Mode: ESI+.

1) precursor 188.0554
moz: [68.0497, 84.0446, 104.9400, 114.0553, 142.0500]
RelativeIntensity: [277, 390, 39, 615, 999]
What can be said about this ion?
[M+H]+ of C7H9NO5; best candidate, uncertain: 1-(carboxymethyl)-5-oxopyrrolidine-2-carboxylic acid, O=C(O)CN1C(=O)CCC1C(=O)O. Eluted at 2.6 min.
Peaks:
- 68.0497 = C4H6N+ (loss of C3H4O5)
- 84.0446 = C4H6NO+ (loss of C3H4O4)
- 114.0553 = C5H8NO2+ (loss of C2H2O3)
- 142.0500 = C6H8NO3+ (loss of CH2O2)
Ranked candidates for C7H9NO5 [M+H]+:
- 1-(carboxymethyl)-5-oxopyrrolidine-2-carboxylic acid, O=C(O)CN1C(=O)CCC1C(=O)O 0.51
- O=C(O)C(=O)C1CNC(C(=O)O)C1 (in silico) 0.04
- something else 0.45

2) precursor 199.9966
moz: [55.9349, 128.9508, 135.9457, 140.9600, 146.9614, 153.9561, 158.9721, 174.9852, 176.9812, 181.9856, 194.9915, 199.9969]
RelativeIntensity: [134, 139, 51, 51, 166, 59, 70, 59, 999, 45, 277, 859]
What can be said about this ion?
Reads as inorganic or metal-containing ion. Eluted at 4.2 min.

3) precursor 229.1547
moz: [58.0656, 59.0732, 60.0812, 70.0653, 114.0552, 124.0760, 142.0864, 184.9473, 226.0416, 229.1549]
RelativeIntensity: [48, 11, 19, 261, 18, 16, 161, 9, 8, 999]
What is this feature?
[M]+ of C11H21N2O3; a weak lead is Tmap, CC(C(=O)N1CCCC1C(=O)[O-])[N+](C)(C)C or something close to it. Eluted at 2.8 min.
Peaks:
- 58.0656 = C3H8N+ (loss of C8H13NO3)
- 60.0812 = C3H10N+ (loss of C8H11NO3)
- 70.0653 = C4H8N+ (loss of C7H13NO3)
- 114.0552 = C5H8NO2+ (loss of C6H13NO)
- 124.0760 = C7H10NO+ (loss of C4H11NO2)
- 142.0864 = C7H12NO2+ (loss of C4H9NO)
- 229.1549 = C11H21N2O3+ (precursor)
Ranked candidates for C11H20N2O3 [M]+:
- Tmap, CC(C(=O)N1CCCC1C(=O)[O-])[N+](C)(C)C 0.40
- something else 0.60

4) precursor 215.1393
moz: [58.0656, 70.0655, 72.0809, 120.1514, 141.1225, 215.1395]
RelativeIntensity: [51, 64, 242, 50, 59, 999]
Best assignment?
Likely formula C10H18N2O3 ([M+H]+, ion C10H19N2O3+). Likely class: Carboxylic acids and derivatives. Eluted at 1.6 min.
Peaks:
- 58.0656 = C3H8N+ (loss of C7H11NO3)
- 70.0655 = C4H8N+ (loss of C6H11NO3)
- 72.0809 = C4H10N+ (loss of C6H9NO3)
- 215.1395 = C10H19N2O3+ (precursor)
Ranked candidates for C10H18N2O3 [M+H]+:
- Valylproline, CC(C)C(N)C(=O)N1CCCC1C(=O)O 0.23
- something else 0.77

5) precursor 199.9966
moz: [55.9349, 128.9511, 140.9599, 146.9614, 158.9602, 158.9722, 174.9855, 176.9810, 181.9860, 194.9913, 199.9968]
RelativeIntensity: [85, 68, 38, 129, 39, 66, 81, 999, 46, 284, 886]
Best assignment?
Reads as inorganic or metal-containing ion. Eluted at 2.8 min.

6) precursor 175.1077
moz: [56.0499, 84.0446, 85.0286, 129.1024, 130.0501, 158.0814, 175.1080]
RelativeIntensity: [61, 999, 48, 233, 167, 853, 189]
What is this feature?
[M+H]+ of C7H14N2O3, probably Theanine, CCNC(=O)CCC(N)C(=O)O. Eluted at 2.2 min.
Peaks:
- 56.0499 = C3H6N+ (loss of C4H9NO3)
- 84.0446 = C4H6NO+ (loss of C3H9NO2)
- 85.0286 = C4H5O2+ (loss of C3H10N2O)
- 129.1024 = C6H13N2O+ (loss of CH2O2)
- 130.0501 = C5H8NO3+ (loss of C2H7N)
- 158.0814 = C7H12NO3+ (loss of NH3)
- 175.1080 = C7H15N2O3+ (precursor)
Ranked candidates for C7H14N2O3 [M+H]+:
- Theanine, CCNC(=O)CCC(N)C(=O)O 0.88
- something else 0.12

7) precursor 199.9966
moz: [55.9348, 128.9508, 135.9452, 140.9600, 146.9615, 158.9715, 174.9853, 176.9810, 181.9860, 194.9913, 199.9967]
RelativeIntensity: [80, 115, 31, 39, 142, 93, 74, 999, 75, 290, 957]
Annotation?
Reads as inorganic or metal-containing ion. Eluted at 2.0 min.

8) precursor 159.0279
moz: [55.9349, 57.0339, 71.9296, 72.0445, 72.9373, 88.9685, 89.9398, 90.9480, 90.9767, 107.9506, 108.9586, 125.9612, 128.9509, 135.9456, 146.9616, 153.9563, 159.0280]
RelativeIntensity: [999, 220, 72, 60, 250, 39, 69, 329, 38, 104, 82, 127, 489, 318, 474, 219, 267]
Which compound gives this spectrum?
Reads as inorganic or metal-containing ion. Eluted at 1.8 min.

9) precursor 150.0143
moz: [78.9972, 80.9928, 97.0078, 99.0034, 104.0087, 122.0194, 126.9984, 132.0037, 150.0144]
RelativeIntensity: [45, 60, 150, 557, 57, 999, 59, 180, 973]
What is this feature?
Precursor loses H2O to 132.0037, CO to 122.0194. Eluted at 2.1 min.

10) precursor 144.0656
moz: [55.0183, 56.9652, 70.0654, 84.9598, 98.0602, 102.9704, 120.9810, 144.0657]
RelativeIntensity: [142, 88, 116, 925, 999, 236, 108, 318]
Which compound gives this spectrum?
The ion is C6H10NO3+. Eluted at 4.4 min.

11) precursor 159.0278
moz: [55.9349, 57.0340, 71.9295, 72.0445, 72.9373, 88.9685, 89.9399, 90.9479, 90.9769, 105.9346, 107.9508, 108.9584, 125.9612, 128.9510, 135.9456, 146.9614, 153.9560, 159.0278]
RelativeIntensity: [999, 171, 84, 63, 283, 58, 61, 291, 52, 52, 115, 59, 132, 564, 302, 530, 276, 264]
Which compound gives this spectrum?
Reads as inorganic or metal-containing ion. Eluted at 2.5 min.

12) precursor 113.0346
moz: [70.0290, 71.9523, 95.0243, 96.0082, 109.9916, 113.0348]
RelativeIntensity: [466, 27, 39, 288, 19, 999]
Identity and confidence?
Likely Uracil, O=c1cc[nH]c(=O)[nH]1 or a close isomer (C4H4N2O2, [M+H]+). Eluted at 3.1 min.
Peaks:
- 70.0290 = C3H4NO+ (loss of HNCO)
- 95.0243 = C4H3N2O+ (loss of H2O)
- 96.0082 = C4H2NO2+ (loss of NH3)
- 113.0348 = C4H5N2O2+ (precursor)
Ranked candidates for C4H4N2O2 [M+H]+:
- Uracil, O=c1cc[nH]c(=O)[nH]1 0.40
- something else 0.60

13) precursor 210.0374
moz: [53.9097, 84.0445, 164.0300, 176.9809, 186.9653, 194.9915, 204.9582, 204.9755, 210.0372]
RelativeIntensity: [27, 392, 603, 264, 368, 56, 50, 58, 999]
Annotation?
The ion is C7H9NNaO5+. Another ion of the same compound would help confirm this. Eluted at 2.7 min.

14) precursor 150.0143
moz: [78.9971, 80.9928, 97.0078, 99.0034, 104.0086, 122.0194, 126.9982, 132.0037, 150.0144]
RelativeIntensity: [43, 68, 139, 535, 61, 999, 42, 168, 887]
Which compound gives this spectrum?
Precursor loses H2O to 132.0037, CO to 122.0194. Eluted at 4.1 min.

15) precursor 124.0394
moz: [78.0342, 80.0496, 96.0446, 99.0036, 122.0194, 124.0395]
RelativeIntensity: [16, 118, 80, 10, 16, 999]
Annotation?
[M+H]+ of C6H5NO2, probably nicotinic acid, O=C(O)c1cccnc1. Eluted at 2.2 min.
Peaks:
- 78.0342 = C5H4N+ (loss of CH2O2)
- 80.0496 = C5H6N+ (loss of CO2)
- 96.0446 = C5H6NO+ (loss of CO)
- 124.0395 = C6H6NO2+ (precursor)
Ranked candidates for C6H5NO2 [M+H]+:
- nicotinic acid, O=C(O)c1cccnc1 0.87
- something else 0.13

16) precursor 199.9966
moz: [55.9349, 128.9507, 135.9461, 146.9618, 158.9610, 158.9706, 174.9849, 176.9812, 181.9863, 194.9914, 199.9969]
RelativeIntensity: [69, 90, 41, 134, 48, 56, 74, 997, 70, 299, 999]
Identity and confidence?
Reads as inorganic or metal-containing ion. Eluted at 3.4 min.

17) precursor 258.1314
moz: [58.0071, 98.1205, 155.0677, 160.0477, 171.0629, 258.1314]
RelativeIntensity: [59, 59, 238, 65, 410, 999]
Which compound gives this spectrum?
The ion is C10H21NNaO5+. A better scan would help confirm this. Eluted at 1.6 min.
Peaks:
- 155.0677 = C6H12NaO3+ (loss of C4H9NO2)
- 171.0629 = C6H12NaO4+ (loss of C4H9NO)
- 258.1314 = C10H21NNaO5+ (precursor)

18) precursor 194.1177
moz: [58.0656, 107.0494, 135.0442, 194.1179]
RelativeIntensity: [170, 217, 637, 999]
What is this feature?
Likely formula C11H16NO2 ([M]+, ion C11H16NO2+). Eluted at 4.0 min.
Peaks:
- 58.0656 = C3H8N+ (loss of C8H8O2)
- 107.0494 = C7H7O+ (loss of C4H9NO)
- 135.0442 = C8H7O2+ (loss of C3H9N)
- 194.1179 = C11H16NO2+ (precursor)
Ranked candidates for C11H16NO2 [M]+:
- (4-carboxyphenyl)methyl-trimethylazanium, C[N+](C)(C)Cc1ccc(C(=O)O)cc1 0.52
- (3-carboxyphenyl)methyl-trimethylazanium, C[N+](C)(C)Cc1cccc(C(=O)O)c1 0.06
- something else 0.42

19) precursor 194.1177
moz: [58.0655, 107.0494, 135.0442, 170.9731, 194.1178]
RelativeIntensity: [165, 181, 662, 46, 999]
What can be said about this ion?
Likely formula C11H16NO2 ([M]+, ion C11H16NO2+). Eluted at 3.3 min.
Peaks:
- 58.0655 = C3H8N+ (loss of C8H8O2)
- 107.0494 = C7H7O+ (loss of C4H9NO)
- 135.0442 = C8H7O2+ (loss of C3H9N)
- 194.1178 = C11H16NO2+ (precursor)
Ranked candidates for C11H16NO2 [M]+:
- (4-carboxyphenyl)methyl-trimethylazanium, C[N+](C)(C)Cc1ccc(C(=O)O)cc1 0.52
- (3-carboxyphenyl)methyl-trimethylazanium, C[N+](C)(C)Cc1cccc(C(=O)O)c1 0.06
- something else 0.42

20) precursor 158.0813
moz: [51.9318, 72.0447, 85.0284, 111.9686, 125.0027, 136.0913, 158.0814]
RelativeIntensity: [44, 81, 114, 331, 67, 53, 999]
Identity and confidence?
The ion is C7H12NO3+. A better scan would help confirm this. Eluted at 2.2 min.

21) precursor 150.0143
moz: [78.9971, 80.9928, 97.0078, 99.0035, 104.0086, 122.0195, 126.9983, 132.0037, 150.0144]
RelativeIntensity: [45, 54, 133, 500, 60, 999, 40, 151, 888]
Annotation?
Precursor loses H2O to 132.0037, CO to 122.0195. Eluted at 3.4 min.

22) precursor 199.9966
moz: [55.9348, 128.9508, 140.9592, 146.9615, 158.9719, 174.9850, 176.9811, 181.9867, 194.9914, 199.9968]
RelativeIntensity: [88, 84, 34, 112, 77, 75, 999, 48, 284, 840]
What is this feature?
Reads as inorganic or metal-containing ion. Eluted at 2.4 min.

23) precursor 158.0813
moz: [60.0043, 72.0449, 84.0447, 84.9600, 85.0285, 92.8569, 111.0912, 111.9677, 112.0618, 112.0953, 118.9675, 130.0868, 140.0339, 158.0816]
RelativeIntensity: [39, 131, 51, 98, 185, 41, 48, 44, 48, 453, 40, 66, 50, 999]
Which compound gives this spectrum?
The ion is C7H12NO3+. A better scan would help confirm this. Eluted at 1.5 min.

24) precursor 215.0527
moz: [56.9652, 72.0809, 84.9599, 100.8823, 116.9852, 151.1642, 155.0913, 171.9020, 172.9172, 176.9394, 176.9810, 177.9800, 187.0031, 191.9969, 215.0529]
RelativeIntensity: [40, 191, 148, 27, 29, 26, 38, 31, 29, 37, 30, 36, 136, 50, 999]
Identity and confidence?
Tentative composition C7H12NaO6+. Another ion of the same compound would help confirm this. Eluted at 1.6 min.

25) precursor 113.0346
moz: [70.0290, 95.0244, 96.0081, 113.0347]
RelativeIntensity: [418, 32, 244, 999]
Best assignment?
Likely Uracil, O=c1cc[nH]c(=O)[nH]1 or a close isomer (C4H4N2O2, [M+H]+). Eluted at 2.2 min.
Peaks:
- 70.0290 = C3H4NO+ (loss of HNCO)
- 95.0244 = C4H3N2O+ (loss of H2O)
- 96.0081 = C4H2NO2+ (loss of NH3)
- 113.0347 = C4H5N2O2+ (precursor)
Ranked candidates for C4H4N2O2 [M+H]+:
- Uracil, O=c1cc[nH]c(=O)[nH]1 0.49
- something else 0.51

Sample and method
Species: Camellia sinensis
Instrument: Thermo Q-Exactive Focus
Treatment: Pu-erh tea
Time: 3 years storage
Factory: Yunnan Menghai Tea Factory
Material: dark tea leaves
Dataset: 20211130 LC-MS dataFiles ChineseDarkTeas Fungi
